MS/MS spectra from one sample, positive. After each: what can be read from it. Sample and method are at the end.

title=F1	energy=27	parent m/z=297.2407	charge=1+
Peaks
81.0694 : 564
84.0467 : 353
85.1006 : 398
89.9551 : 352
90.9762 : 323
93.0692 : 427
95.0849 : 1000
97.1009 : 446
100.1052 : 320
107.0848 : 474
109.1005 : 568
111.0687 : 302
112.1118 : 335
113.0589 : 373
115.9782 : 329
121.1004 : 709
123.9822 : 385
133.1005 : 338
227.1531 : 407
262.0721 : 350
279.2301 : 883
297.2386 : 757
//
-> Best ion formula, uncertain: C18H33O3+. (p = 0.85). tR 10 s.
Peak formulas, by exact mass: 297.2386: C18H33O3+ (precursor) | 279.2301: C18H31O2+ (H2O lost) | 133.1005: C10H13+ | 121.1004: C9H13+ | 113.0589: C6H9O2+ | 109.1005: C8H13+ | 107.0848: C8H11+ | 97.1009: C7H13+ | 95.0849: C7H11+ | 93.0692: C7H9+ | 85.1006: C6H13+ | 81.0694: C6H9+

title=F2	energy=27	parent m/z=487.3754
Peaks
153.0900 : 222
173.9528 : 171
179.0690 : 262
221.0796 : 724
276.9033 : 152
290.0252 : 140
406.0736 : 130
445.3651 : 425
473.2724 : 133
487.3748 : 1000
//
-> Best ion formula, uncertain: C31H51O4+. (p = 0.56). tR 12 s.
Peak formulas, by exact mass: 487.3748: C31H51O4+ (precursor) | 445.3651: C29H49O3+ (C2H2O lost) | 221.0796: C12H13O4+ | 179.0690: C10H11O3+ | 153.0900: C9H13O2+

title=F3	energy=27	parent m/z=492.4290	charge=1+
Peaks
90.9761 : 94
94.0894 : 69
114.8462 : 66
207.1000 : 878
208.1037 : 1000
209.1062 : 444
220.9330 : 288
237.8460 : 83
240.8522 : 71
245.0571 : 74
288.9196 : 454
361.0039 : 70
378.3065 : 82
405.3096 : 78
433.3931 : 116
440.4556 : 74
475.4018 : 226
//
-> Best ion formula, uncertain: C31H56NO3+. The selected precursor is its M+2 isotope peak. tR 17 s.

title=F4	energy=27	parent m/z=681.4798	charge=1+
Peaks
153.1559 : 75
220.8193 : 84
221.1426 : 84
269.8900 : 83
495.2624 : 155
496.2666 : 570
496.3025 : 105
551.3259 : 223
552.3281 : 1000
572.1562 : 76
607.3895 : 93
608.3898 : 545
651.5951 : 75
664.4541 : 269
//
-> Best ion formula, uncertain: C42H67NO4P+. The selected precursor is its M+1 isotope peak. tR 24 s.

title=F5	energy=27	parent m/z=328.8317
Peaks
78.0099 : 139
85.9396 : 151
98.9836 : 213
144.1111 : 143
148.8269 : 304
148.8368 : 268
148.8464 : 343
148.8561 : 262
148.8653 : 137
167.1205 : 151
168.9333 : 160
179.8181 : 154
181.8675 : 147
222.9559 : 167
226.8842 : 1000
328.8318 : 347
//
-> Reads as inorganic or metal-containing ion. (p = 0.65). tR 29 s.

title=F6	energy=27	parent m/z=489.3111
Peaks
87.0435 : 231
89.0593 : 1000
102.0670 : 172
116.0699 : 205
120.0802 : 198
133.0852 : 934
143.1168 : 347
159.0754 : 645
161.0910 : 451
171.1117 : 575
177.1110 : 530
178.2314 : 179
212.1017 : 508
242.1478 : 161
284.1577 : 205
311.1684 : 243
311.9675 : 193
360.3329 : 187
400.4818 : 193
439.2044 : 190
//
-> Small ions: 120.0802 C8H10N+, 116.0699 C5H10NO2+, 89.0593 C4H9O2+, 87.0435 C4H7O2+. tR 33 s.

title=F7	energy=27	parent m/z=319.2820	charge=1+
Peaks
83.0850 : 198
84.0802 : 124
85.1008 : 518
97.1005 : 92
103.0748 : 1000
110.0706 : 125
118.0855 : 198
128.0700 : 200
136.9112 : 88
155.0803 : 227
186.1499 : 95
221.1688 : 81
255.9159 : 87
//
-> Small ions: 118.0855 C5H12NO2+, 97.1005 C7H13+, 85.1008 C6H13+, 84.0802 C5H10N+, 83.0850 C6H11+. tR 34 s.

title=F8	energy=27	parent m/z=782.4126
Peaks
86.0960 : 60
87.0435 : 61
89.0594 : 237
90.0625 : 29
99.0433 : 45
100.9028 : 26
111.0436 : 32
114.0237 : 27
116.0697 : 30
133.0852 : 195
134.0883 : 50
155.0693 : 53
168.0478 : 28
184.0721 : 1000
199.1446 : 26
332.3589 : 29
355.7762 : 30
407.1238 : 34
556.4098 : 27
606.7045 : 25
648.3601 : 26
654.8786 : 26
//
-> Small ions: 89.0594 C4H9O2+, 87.0435 C4H7O2+, 86.0960 C5H12N+. tR 35 s.

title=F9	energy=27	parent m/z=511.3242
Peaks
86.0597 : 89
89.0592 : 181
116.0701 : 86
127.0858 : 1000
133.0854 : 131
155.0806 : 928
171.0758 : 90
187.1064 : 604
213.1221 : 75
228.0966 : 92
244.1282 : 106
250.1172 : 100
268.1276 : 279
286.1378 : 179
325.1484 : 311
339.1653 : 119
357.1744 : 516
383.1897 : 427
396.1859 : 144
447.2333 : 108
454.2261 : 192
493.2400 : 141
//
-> Small ions: 116.0701 C5H10NO2+, 89.0592 C4H9O2+, 86.0597 C4H8NO+. The spectrum may be mixed. tR 35 s.

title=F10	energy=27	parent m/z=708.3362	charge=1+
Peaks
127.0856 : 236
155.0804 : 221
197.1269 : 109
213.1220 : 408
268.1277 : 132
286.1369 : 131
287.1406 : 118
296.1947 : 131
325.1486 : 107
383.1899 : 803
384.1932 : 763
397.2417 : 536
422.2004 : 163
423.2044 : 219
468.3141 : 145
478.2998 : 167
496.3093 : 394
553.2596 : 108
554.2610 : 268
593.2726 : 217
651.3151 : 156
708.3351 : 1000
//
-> Not annotated. tR 35 s.

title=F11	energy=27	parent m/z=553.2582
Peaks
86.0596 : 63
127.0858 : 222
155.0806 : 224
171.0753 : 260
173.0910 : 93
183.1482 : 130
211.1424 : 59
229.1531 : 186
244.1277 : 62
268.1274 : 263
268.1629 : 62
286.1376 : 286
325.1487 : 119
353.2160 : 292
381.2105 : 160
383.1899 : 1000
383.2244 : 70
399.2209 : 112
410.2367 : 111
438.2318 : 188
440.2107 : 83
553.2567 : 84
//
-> Small ions: 86.0596 C4H8NO+. The spectrum may be mixed. tR 35 s.

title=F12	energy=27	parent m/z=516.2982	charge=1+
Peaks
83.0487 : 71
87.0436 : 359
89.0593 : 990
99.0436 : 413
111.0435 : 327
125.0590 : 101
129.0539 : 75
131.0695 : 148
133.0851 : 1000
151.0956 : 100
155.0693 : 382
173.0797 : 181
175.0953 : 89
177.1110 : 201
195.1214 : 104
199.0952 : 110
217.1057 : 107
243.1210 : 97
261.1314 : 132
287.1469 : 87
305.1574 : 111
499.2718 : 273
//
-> Likely formula C22H42O12 ([M+NH4]+, ion C22H46NO12+). This scan alone may not settle the call. (p = 0.75). tR 36 s.
Chance of each structure for C22H42O12 [M+NH4]+: OCCOCCOCCOCCOC1COC2C(OCCOCCOCCOCCO)COC12 (8%) | O=C(CCCCC(=O)OCCOCCOCCOCCO)OCCOCCOCCOCCO (3%) | other (89%)
Peak formulas, by exact mass: 499.2718: C22H43O12+ (NH3 lost) | 261.1314: C12H21O6+ | 243.1210: C12H19O5+ | 217.1057: C10H17O5+ | 199.0952: C10H15O4+ | 195.1214: C8H19O5+ | 177.1110: C8H17O4+ | 175.0953: C8H15O4+ | 173.0797: C8H13O4+ | 155.0693: C8H11O3+ | 151.0956: C6H15O4+ | 133.0851: C6H13O3+ | 131.0695: C6H11O3+ | 129.0539: C6H9O3+ | 125.0590: C7H9O2+ | 111.0435: C6H7O2+ | 99.0436: C5H7O2+ | 89.0593: C4H9O2+ | 87.0436: C4H7O2+ | 83.0487: C5H7O+

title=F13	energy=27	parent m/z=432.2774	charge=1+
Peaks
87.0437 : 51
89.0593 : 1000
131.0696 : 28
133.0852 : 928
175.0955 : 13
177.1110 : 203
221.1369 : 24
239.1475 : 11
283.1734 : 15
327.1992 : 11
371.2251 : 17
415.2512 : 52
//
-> [M+NH4]+ of C18H38O10, probably Nonaethylene glycol, OCCOCCOCCOCCOCCOCCOCCOCCOCCO. Class: Organooxygen compounds. (p = 0.88). tR 36 s.
Chance of each structure for C18H38O10 [M+NH4]+: Nonaethylene glycol, OCCOCCOCCOCCOCCOCCOCCOCCOCCO (88%) | other (12%)
Peak formulas, by exact mass: 415.2512: C18H39O10+ (NH3 lost) | 177.1110: C8H17O4+ (piece *CCOCCOCCOCCO) | 133.0852: C6H13O3+ (piece *CCOCCOCCO) | 89.0593: C4H9O2+ (piece *CCOCCO) | 87.0437: C4H7O2+

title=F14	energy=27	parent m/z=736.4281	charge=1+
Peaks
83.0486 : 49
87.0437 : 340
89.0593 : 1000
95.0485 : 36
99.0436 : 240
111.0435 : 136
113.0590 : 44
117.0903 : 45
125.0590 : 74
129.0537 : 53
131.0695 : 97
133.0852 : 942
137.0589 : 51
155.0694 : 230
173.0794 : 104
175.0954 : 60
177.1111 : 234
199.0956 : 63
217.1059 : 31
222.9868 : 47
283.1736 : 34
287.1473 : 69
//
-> Likely formula C32H62O17 ([M+NH4]+, ion C32H66NO17+). (p = 0.87). tR 39 s.
Chance of each structure for C32H62O17 [M+NH4]+: OCCOCCOCCOCCOCCOCCOCCOC1COC2C(OCCOCCOCCOCCOCCOCCO)COC12 (in silico) (12%) | other (88%)
Peak formulas, by exact mass: 287.1473: C14H23O6+ | 199.0956: C10H15O4+ | 177.1111: C8H17O4+ | 175.0954: C8H15O4+ | 173.0794: C8H13O4+ | 155.0694: C8H11O3+ | 137.0589: C8H9O2+ | 133.0852: C6H13O3+ | 131.0695: C6H11O3+ | 129.0537: C6H9O3+ | 125.0590: C7H9O2+ | 117.0903: C6H13O2+ | 113.0590: C6H9O2+ | 111.0435: C6H7O2+ | 99.0436: C5H7O2+ | 89.0593: C4H9O2+ | 87.0437: C4H7O2+ | 83.0486: C5H7O+

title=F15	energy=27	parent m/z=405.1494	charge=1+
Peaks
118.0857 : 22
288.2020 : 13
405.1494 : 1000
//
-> Best ion formula, uncertain: C16H30KO9+. Another ion of the same compound would help confirm this. tR 40 s.

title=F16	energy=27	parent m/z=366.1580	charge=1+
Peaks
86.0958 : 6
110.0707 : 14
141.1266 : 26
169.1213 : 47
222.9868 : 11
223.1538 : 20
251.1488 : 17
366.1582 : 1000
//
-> Small ions: 86.0958 C5H12N+. Candidate ion formulas, none certain: C18H24NO7+ (score 0.13, explains 100%). tR 40 s.

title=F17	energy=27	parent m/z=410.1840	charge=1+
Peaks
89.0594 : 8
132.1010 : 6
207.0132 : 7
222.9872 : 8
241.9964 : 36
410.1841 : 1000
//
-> Small ions: 89.0594 C4H9O2+. Candidate ion formulas, none certain: C17H32NO8S+ (score 0.38, explains 100%). tR 40 s.

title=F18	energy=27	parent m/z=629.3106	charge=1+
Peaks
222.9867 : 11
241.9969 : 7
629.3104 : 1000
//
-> Best ion formula, uncertain: C26H54KO14+. Another ion of the same compound would help confirm this. tR 41 s.

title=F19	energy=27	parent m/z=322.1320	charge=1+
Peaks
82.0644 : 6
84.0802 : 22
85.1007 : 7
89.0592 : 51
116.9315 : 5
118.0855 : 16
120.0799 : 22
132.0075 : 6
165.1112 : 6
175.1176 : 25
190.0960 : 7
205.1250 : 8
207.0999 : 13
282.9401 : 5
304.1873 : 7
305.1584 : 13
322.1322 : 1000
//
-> Small ions: 118.0855 C5H12NO2+, 89.0592 C4H9O2+, 85.1007 C6H13+, 84.0802 C5H10N+. tR 41 s.

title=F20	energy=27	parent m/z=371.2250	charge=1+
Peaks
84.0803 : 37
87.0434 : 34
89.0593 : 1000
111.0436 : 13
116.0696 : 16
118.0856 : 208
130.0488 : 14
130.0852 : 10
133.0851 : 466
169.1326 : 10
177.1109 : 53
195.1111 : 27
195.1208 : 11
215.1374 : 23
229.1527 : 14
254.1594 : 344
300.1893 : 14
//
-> [M+H]+ of C16H34O9, probably Octaethylene glycol, OCCOCCOCCOCCOCCOCCOCCOCCO. Class: Organooxygen compounds. (p = 0.88). tR 41 s.
Chance of each structure for C16H34O9 [M+H]+: Octaethylene glycol, OCCOCCOCCOCCOCCOCCOCCOCCO (88%) | other (12%)
Peak formulas, by exact mass: 177.1109: C8H17O4+ (piece *CCOCCOCCOCCO) | 133.0851: C6H13O3+ (piece *CCOCCOCCO) | 89.0593: C4H9O2+ (piece *CCOCCO)

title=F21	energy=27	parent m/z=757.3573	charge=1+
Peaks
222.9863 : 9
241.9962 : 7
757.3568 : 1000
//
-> Best ion formula, uncertain: C32H62KO17+. Another ion of the same compound would help confirm this. (p = 0.72). tR 41 s.

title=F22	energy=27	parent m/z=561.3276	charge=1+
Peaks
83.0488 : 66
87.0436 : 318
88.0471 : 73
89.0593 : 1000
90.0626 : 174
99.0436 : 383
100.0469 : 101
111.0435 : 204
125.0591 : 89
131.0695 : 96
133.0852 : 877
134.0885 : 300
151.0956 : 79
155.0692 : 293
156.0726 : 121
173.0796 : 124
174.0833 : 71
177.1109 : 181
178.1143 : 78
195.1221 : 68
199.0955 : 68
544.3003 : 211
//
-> Best ion formula, uncertain: C24H50NO13+. The selected precursor is its M+1 isotope peak. (p = 0.60). tR 41 s.

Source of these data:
Species: Helicoverpa armigera
Mass spectrometer: Thermo Fusion Tribrid Orbitrap
Method: positive mode
Medium: artificial diet
Treatment: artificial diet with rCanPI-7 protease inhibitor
Material: whole larvae
Time: mid response (12-24 h)
Sample: sample source: Mid
Project: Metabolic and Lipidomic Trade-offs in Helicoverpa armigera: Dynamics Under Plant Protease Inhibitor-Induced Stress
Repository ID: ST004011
